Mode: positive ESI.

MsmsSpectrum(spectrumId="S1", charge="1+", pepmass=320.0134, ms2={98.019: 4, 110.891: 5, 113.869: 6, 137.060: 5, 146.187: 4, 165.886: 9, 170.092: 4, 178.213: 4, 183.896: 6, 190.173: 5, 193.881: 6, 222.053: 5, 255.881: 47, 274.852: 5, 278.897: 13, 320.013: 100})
Likely inorganic or metal-containing ion. Confidence 0.80. Retention time: 336 s.

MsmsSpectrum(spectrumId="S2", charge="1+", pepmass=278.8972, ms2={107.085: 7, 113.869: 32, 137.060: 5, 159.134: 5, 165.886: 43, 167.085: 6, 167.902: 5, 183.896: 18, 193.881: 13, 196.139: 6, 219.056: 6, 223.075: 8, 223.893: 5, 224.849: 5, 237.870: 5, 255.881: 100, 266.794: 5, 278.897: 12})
Likely inorganic or metal-containing ion. Confidence 0.80. Retention time: 327 s.

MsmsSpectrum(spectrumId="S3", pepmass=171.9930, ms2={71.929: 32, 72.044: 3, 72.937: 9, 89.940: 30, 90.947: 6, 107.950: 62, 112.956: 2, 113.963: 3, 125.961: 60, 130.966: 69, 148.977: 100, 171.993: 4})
Likely inorganic or metal-containing ion. Confidence 0.80. Retention time: 329 s.

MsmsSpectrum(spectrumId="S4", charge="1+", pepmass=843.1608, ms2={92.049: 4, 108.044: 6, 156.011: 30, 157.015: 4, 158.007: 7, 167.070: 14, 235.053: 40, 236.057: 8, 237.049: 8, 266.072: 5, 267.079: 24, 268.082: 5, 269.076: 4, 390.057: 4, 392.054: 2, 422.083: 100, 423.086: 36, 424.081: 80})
The ion at 422.083 would be the monomer if this is a proton-bound dimer. Fragments with one fitting formula: 167.070 C9H11O3+, 108.044 C6H6NO+. No formula scored well. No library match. Retention time: 334 s.

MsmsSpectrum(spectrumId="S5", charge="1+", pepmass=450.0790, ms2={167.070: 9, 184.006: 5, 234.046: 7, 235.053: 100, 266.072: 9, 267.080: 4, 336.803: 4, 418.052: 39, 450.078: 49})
Losses from the precursor: CH4O to 418.052. Ranked ion formulas (unconfirmed): C19H20N3O6S2+ (87% of fragment height). Top candidate: [M+H]+ of C19H19N3O6S2. If C19H20N3O6S2+: main product ions: 418.052 C18H16N3O5S2+, 184.006 C7H6NO3S+, 167.070 C9H11O3+. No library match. Retention time: 335 s.

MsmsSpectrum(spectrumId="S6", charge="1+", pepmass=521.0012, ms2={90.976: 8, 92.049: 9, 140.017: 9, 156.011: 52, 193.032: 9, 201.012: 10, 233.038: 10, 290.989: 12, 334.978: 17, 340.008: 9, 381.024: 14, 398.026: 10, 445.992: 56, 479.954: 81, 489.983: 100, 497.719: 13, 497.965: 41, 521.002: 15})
Fragments with one fitting formula: 92.049 C6H6N+. No formula scored well. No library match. Retention time: 336 s.

MsmsSpectrum(spectrumId="S7", charge="1+", pepmass=237.1347, ms2={74.954: 3, 83.060: (6, "C4H7N2+"), 85.945: 2, 110.977: 4, 126.972: 5, 131.951: 3, 134.115: 2, 137.096: (4, "C9H13O+"), 149.961: 4, 152.118: (4, "C8H14N3+ loss of C3H3NO2"), 172.977: 9, 172.989: 3, 180.113: (41, "C9H14N3O+ loss of C2H3NO"), 195.087: (5, "C8H11N4O2+ loss of C3H6"), 222.112: 3, 237.134: (100, "C11H17N4O2+ precursor")})
Best ion formula, uncertain: C11H17N4O2+. Confidence 0.51. Retention time: 322 s.

MsmsSpectrum(spectrumId="S8", charge="1+", pepmass=390.0578, ms2={92.049: (12, "C6H6N+"), 93.053: 6, 108.044: (14, "C6H6NO+"), 109.048: 6, 156.011: (38, "C6H6NO2S+"), 157.015: 17, 235.054: (67, "C11H11N2O2S+"), 236.057: (100, "C14H8N2O2+•"), 316.014: 3})
Ion C17H16N3O4S2+, likely [M+H]+ of C17H15N3O4S2; structure open. Class: Benzene and substituted derivatives. A better scan would help confirm this. Confidence 0.81. Retention time: 334 s.

MsmsSpectrum(spectrumId="S9", charge="1+", pepmass=444.0659, ms2={167.070: 2, 189.052: 15, 190.055: 13, 257.035: (72, "C11H10N2NaO2S+"), 258.039: 100, 288.053: (19, "C12H13N2NaO3S+•"), 289.057: (30, "C15H10N2NaO3+"), 413.043: 2})
Ion C18H19N3NaO5S2+, likely [M+Na]+ of C18H19N3O5S2; structure open. Class: Benzene and substituted derivatives. Another ion of the same compound would help confirm this. Confidence 0.72. Retention time: 333 s.

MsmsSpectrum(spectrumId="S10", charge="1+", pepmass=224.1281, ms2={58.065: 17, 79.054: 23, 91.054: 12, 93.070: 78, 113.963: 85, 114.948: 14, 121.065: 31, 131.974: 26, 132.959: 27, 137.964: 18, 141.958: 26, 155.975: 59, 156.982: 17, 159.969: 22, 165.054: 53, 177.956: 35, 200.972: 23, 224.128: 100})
Best ion formula, uncertain: C12H18NO3+. Much of the strong signal is not assigned to this ion. Retention time: 344 s.

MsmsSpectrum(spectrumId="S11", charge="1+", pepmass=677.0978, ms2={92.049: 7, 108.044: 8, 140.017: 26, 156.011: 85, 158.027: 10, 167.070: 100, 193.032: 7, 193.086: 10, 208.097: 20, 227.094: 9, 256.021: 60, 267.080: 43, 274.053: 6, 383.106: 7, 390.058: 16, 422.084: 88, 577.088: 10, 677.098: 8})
Fragments with one fitting formula: 167.070 C9H11O3+, 108.044 C6H6NO+, 92.049 C6H6N+. No formula scored well. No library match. Retention time: 342 s.

MsmsSpectrum(spectrumId="S12", charge="1+", pepmass=422.0845, ms2={92.049: (25, "C6H6N+"), 93.053: 10, 108.044: (38, "C6H6NO+"), 109.048: 16, 110.060: 4, 140.016: (4, "C6H6NOS+"), 156.011: (100, "C6H6NO2S+"), 157.015: 41, 167.070: (33, "C9H11O3+"), 168.074: 25, 233.038: 2, 234.041: 3, 235.054: (67, "C11H11N2O2S+"), 236.057: (87, "C14H8N2O2+•"), 266.072: 5, 267.079: (37, "C12H15N2O3S+"), 268.083: (60, "C15H12N2O3+•")})
Ion C18H20N3O5S2+, likely [M+H]+ of C18H19N3O5S2; structure open. Class: Benzene and substituted derivatives. A better scan would help confirm this. Confidence 0.72. Retention time: 333 s.

MsmsSpectrum(spectrumId="S13", charge="1+", pepmass=408.0685, ms2={90.977: 3, 92.049: (17, "C6H6N+"), 101.016: 4, 108.044: (19, "C6H6NO+"), 116.076: 3, 140.016: 3, 156.011: (73, "C6H6NO2S+"), 193.032: (9, "C10H9O2S+"), 211.042: (6, "C10H11O3S+"), 223.876: 3, 235.053: (100, "C11H11N2O2S+"), 253.064: (19, "C11H13N2O3S+"), 253.100: 3, 295.804: 3, 313.813: 4, 385.798: 4, 398.216: 3, 408.068: (41, "C17H18N3O5S2+ precursor")})
Best ion formula, uncertain: C17H18N3O5S2+. Class: Benzene and substituted derivatives. Confidence 0.66. Retention time: 338 s.

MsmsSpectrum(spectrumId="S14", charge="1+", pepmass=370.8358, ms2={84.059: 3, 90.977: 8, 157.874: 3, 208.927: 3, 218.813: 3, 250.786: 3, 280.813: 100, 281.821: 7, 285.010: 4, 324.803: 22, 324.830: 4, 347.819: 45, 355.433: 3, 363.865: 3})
Likely inorganic or metal-containing ion. Confidence 0.80. Retention time: 330 s.

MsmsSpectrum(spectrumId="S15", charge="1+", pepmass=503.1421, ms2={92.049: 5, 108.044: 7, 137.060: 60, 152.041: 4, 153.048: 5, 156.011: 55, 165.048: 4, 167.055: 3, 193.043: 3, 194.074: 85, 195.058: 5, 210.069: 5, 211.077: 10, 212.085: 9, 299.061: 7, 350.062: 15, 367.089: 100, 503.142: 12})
Fragments with one fitting formula: 137.060 C8H9O2+, 108.044 C6H6NO+. Ranked ion formulas (unconfirmed): C23H27N4O5S2+ (90% of fragment height). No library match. Retention time: 326 s.

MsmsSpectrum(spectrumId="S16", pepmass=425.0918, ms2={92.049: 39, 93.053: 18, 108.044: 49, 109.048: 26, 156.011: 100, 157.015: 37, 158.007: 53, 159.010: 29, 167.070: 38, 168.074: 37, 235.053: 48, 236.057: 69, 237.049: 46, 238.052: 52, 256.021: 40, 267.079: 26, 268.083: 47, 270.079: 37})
Fragments with one fitting formula: 167.070 C9H11O3+, 108.044 C6H6NO+, 92.049 C6H6N+. No formula scored well. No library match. Retention time: 336 s.

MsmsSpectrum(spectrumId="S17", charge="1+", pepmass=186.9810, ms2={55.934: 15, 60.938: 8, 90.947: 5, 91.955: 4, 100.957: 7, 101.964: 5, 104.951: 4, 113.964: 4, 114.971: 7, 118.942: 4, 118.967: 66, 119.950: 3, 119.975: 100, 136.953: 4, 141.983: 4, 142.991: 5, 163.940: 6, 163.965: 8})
Likely inorganic or metal-containing ion. Confidence 0.80. Retention time: 346 s.

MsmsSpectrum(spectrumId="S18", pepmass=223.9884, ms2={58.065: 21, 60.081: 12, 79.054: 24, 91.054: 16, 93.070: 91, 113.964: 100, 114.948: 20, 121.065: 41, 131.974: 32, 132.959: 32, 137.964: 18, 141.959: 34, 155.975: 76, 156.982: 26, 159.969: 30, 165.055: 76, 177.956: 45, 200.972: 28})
Likely inorganic or metal-containing ion. Confidence 0.80. Retention time: 324 s.

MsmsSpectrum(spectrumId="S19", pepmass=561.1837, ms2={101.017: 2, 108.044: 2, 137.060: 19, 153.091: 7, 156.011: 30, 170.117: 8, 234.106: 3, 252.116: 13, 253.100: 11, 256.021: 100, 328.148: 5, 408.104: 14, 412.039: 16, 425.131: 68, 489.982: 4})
Fragments with one fitting formula: 170.117 C9H16NO2+, 153.091 C9H13O2+, 137.060 C8H9O2+. No formula scored well. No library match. Retention time: 337 s.

MsmsSpectrum(spectrumId="S20", charge="1+", pepmass=1001.4595, ms2={141.018: (9, "C6H5O4+"), 189.164: 4, 221.213: 3, 278.843: 3, 332.859: 4, 346.107: 4, 355.079: 4, 410.363: 3, 439.136: 3, 439.321: 4, 451.319: (21, "C30H43O3+"), 469.331: (100, "C30H45O4+"), 487.341: (48, "C30H47O5+"), 631.383: (21, "C36H55O9+"), 649.394: (13, "C36H57O10+"), 696.102: 4, 709.643: 4, 825.425: (6, "C42H65O16+")})
Tentatively CC1(C(=O)OC2OC(CO)C(O)C(O)C2O)CCC2(C)CCC3(C)C(=CC(=O)C4C5(C)CCC(OC6OC(C(=O)O)C(O)C(O)C6OC6OC(C(=O)O)C(O)C(O)C6O)C(C)(CO)C5CCC43C)C2C1 or a related isomer (C48H72O22, [M+H]+). Class: Prenol lipids. Confidence 0.52. Retention time: 350 s.
Candidates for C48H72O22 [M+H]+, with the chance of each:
CC1(C(=O)OC2OC(CO)C(O)C(O)C2O)CCC2(C)CCC3(C)C(=CC(=O)C4C5(C)CCC(OC6OC(C(=O)O)C(O)C(O)C6OC6OC(C(=O)O)C(O)C(O)C6O)C(C)(CO)C5CCC43C)C2C1 0.17
something else 0.83

MsmsSpectrum(spectrumId="S21", charge="1+", pepmass=269.0809, ms2={57.070: 4, 61.001: 3, 62.038: 3, 81.070: 3, 118.041: (4, "C8H6O+•"), 164.018: 3, 213.092: (5, "C14H13O2+ loss of C2O2"), 237.054: (5, "C15H9O3+ loss of CH4O"), 253.049: (4, "C15H9O4+ loss of CH4"), 254.057: (7, "C15H10O4+•"), 269.081: (100, "C16H13O4+ precursor")})
Tentatively Formononetin, COc1ccc(-c2coc3cc(O)ccc3c2=O)cc1 or a related isomer (C16H12O4, [M+H]+). Confidence 0.65. Retention time: 322 s.
Candidates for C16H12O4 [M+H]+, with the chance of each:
Formononetin, COc1ccc(-c2coc3cc(O)ccc3c2=O)cc1 0.34
9-methoxy-11aH-[1]benzofuro[3,2-c]chromen-3-ol, COc1ccc2c(c1)OC1C2=COc2cc(O)ccc21 0.07
isoformononetin, COc1ccc2c(=O)c(-c3ccc(O)cc3)coc2c1 0.04
something else 0.55

MsmsSpectrum(spectrumId="S22", charge="1+", pepmass=649.3952, ms2={219.174: 2, 437.339: 4, 455.352: (100, "C30H47O3+"), 487.341: (8, "C30H47O5+"), 649.394: (14, "C36H57O10+ precursor")})
Ion C36H57O10+, likely [M+H]+ of C36H56O10; structure open. Confidence 0.89. Retention time: 347 s.

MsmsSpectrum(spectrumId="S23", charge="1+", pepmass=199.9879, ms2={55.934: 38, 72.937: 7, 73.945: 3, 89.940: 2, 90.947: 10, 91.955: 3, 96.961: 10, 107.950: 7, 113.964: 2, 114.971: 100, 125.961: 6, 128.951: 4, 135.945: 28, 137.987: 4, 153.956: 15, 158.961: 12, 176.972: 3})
Likely inorganic or metal-containing ion. Confidence 0.80. Retention time: 340 s.

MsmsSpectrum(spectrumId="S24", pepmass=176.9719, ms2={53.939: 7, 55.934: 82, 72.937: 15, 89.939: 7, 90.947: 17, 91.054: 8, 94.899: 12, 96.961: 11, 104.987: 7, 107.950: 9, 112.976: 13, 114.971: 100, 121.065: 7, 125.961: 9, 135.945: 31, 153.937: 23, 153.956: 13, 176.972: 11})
Likely inorganic or metal-containing ion. Confidence 0.80. Retention time: 345 s.

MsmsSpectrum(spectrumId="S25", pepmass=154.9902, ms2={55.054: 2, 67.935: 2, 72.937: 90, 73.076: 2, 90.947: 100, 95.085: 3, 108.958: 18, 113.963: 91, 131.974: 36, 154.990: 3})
Likely inorganic or metal-containing ion. Confidence 0.80. Retention time: 348 s.

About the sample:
Mass spectrometer: Orbitrap Fusion Lumos
Method: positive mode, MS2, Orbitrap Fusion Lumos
Run type: pooled QC
Project: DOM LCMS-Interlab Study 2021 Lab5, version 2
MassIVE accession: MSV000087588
